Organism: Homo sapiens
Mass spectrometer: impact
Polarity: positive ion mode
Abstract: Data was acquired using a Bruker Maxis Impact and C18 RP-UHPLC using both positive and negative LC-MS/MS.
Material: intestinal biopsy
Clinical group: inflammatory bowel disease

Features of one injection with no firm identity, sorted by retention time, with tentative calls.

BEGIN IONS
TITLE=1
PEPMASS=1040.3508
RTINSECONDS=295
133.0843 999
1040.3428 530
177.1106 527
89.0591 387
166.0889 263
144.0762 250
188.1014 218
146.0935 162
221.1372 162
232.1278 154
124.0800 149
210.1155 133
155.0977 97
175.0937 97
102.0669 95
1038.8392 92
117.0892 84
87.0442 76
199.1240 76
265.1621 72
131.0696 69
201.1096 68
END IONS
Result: By mass alone: 89.0591 C4H9O2+, 87.0442 C4H7O2+.

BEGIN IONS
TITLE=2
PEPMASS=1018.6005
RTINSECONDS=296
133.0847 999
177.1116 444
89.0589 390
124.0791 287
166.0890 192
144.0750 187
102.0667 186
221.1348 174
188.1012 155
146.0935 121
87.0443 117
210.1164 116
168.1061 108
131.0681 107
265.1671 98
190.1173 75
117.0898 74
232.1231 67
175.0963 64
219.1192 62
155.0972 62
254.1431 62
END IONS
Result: By mass alone: 89.0589 C4H9O2+, 87.0443 C4H7O2+.

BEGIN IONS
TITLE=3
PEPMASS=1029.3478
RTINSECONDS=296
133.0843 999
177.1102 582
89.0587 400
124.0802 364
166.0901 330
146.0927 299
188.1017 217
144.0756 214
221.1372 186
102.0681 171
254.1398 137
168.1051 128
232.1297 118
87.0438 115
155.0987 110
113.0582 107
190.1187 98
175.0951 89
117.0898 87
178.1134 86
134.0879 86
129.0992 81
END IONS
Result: By mass alone: 89.0587 C4H9O2+, 87.0438 C4H7O2+.

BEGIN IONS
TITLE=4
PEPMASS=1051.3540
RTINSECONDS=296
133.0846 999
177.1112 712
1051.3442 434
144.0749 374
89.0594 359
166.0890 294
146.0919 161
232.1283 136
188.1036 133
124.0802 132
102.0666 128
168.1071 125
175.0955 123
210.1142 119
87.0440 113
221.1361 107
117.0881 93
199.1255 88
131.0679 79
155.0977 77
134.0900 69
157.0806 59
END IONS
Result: By mass alone: 89.0594 C4H9O2+, 87.0440 C4H7O2+.

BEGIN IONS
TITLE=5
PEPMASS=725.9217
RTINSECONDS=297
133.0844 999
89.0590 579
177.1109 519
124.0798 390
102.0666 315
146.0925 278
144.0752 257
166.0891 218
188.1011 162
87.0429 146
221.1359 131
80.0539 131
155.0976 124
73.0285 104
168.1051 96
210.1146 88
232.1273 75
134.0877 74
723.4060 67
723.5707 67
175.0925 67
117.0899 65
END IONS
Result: By mass alone: 89.0590 C4H9O2+, 87.0429 C4H7O2+, 73.0285 C3H5O2+.

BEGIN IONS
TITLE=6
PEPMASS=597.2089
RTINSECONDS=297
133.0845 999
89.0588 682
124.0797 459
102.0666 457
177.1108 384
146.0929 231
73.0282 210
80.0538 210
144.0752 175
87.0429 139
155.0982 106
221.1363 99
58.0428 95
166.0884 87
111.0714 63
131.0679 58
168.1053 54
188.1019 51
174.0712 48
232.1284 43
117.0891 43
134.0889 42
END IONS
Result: By mass alone: 89.0588 C4H9O2+, 87.0429 C4H7O2+, 73.0282 C3H5O2+.

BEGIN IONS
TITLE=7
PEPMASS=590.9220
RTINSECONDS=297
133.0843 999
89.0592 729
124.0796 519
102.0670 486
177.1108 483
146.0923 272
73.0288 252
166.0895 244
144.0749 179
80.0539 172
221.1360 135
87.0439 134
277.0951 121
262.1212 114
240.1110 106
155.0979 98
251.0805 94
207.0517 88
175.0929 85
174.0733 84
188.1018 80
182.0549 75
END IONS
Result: By mass alone: 89.0592 C4H9O2+, 87.0439 C4H7O2+, 73.0288 C3H5O2+.

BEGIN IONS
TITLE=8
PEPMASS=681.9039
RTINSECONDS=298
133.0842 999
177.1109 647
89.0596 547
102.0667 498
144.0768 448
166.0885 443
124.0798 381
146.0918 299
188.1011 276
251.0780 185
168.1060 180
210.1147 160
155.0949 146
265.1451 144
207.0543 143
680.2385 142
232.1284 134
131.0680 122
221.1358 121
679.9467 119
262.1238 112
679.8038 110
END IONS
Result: By mass alone: 89.0596 C4H9O2+.

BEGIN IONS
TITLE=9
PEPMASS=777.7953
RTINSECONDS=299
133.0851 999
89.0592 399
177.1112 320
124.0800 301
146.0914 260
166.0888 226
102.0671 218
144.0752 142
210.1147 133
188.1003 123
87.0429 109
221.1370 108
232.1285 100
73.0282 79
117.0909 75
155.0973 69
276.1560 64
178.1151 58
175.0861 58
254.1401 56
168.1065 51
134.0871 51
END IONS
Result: By mass alone: 117.0909 C6H13O2+, 89.0592 C4H9O2+, 87.0429 C4H7O2+, 73.0282 C3H5O2+.

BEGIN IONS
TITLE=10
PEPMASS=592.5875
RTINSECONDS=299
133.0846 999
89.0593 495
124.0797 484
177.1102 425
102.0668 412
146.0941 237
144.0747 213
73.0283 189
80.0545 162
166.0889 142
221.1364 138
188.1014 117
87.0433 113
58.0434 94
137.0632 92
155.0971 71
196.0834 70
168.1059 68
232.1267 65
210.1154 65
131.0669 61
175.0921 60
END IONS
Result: By mass alone: 89.0593 C4H9O2+, 87.0433 C4H7O2+, 73.0283 C3H5O2+.

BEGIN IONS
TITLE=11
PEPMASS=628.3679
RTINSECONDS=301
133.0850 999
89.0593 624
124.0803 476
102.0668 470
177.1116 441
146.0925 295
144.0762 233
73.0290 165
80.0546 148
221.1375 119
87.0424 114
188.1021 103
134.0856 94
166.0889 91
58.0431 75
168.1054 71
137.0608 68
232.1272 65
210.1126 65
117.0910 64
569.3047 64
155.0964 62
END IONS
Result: By mass alone: 117.0910 C6H13O2+, 89.0593 C4H9O2+.

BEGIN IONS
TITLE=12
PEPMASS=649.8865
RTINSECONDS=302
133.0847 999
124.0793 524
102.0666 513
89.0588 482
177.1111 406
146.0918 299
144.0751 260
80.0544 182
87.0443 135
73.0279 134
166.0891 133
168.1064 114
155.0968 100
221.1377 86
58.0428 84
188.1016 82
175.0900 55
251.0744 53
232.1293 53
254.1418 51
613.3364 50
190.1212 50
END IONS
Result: By mass alone: 89.0588 C4H9O2+, 87.0443 C4H7O2+, 73.0279 C3H5O2+.

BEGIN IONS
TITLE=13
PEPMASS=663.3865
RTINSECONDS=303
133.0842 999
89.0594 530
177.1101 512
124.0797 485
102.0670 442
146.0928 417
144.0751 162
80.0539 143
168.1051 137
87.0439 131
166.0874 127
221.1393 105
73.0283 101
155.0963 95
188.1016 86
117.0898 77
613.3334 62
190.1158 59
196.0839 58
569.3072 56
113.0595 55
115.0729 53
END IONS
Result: By mass alone: 113.0595 C6H9O2+, 89.0594 C4H9O2+, 87.0439 C4H7O2+, 73.0283 C3H5O2+.

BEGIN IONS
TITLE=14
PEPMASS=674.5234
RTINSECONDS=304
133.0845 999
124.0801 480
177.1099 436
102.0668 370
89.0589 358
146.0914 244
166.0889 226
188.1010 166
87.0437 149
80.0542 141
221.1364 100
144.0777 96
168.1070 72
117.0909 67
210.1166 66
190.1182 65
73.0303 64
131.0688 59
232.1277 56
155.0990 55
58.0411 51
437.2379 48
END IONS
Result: By mass alone: 117.0909 C6H13O2+, 89.0589 C4H9O2+, 87.0437 C4H7O2+.

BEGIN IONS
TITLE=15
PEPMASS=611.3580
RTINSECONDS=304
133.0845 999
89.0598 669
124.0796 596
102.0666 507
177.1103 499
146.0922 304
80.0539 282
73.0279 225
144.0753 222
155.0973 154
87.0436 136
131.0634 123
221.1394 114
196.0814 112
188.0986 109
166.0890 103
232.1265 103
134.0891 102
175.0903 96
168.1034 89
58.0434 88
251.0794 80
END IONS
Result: By mass alone: 89.0598 C4H9O2+, 87.0436 C4H7O2+, 73.0279 C3H5O2+.

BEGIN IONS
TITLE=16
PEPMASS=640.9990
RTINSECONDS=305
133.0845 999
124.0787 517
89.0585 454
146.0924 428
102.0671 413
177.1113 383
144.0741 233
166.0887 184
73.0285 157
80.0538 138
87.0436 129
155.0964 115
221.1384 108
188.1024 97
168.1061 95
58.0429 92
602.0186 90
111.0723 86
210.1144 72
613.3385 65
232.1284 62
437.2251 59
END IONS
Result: By mass alone: 89.0585 C4H9O2+, 87.0436 C4H7O2+, 73.0285 C3H5O2+.

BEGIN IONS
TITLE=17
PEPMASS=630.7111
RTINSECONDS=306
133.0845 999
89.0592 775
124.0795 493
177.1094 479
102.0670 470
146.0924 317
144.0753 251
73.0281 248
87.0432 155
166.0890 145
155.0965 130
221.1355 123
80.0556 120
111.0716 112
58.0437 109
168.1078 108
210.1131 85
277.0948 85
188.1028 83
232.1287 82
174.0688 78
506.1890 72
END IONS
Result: By mass alone: 89.0592 C4H9O2+, 87.0432 C4H7O2+, 73.0281 C3H5O2+.

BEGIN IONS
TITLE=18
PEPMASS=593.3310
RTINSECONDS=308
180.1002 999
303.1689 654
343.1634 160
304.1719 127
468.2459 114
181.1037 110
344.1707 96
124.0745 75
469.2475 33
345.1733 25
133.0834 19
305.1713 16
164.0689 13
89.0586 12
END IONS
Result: [M+H]+ of C33H44N4O6; best candidate, uncertain: Urobilinogen, CCC1=C(C)C(Cc2[nH]c(Cc3[nH]c(CC4NC(=O)C(C)=C4CC)c(C)c3CCC(=O)O)c(CCC(=O)O)c2C)NC1=O. Likely class: Tetrapyrroles and derivatives. Confidence 0.65.
Annotated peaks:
  180.1002 C10H14NO2+
  303.1689 C17H23N2O3+
  343.1634 C19H23N2O4+
  468.2459 C26H34N3O5+
Possible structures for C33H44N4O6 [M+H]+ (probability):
  Urobilinogen, CCC1=C(C)C(Cc2[nH]c(Cc3[nH]c(CC4NC(=O)C(C)=C4CC)c(C)c3CCC(=O)O)c(CCC(=O)O)c2C)NC1=O: 0.65
  CCC1=C(C)C(Cc2[nH]c(Cc3[nH]c(CC4NC(=O)C(CC)=C4C)c(C)c3CCC(=O)O)c(CCC(=O)O)c2C)NC1=O: 0.06
  not listed: 0.29

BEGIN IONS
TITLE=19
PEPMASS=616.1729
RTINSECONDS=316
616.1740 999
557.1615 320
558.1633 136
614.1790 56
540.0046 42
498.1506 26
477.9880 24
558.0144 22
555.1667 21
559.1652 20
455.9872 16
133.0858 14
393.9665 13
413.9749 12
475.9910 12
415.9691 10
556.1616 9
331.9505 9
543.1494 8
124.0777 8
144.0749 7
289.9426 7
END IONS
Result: Tentative formulas, best first: C30H29F3N3O6S+ 0.25.

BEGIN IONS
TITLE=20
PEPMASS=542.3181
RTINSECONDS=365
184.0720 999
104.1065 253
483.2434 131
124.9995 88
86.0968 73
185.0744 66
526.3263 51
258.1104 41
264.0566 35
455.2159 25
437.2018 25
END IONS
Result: Probably LPC 20:5, C28H48NO7P, as [M+H]+. Confidence 0.82.
Annotated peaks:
  86.0968 C5H12N+
  104.1065 C5H14NO+
  124.9995 C2H6O4P+
  184.0720 C5H15NO4P+
  258.1104 C15H16NO3+

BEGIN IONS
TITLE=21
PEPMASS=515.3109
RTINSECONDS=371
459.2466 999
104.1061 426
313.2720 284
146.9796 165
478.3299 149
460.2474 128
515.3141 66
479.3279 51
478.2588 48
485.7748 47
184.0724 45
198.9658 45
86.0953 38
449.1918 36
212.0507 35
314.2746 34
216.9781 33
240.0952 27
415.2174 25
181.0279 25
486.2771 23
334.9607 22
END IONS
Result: Mass differences fit C4H8 to 459.2466. By mass alone: 104.1061 C5H14NO+. Tentative formulas, best first: C29H43N2O6+ 0.10.

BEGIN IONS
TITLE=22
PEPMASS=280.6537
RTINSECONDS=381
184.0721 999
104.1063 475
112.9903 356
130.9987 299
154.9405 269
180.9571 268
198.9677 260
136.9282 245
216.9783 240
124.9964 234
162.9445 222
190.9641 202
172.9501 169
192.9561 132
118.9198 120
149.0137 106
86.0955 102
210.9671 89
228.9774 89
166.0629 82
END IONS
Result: Likely inorganic or metal-containing ion. Confidence 0.80.
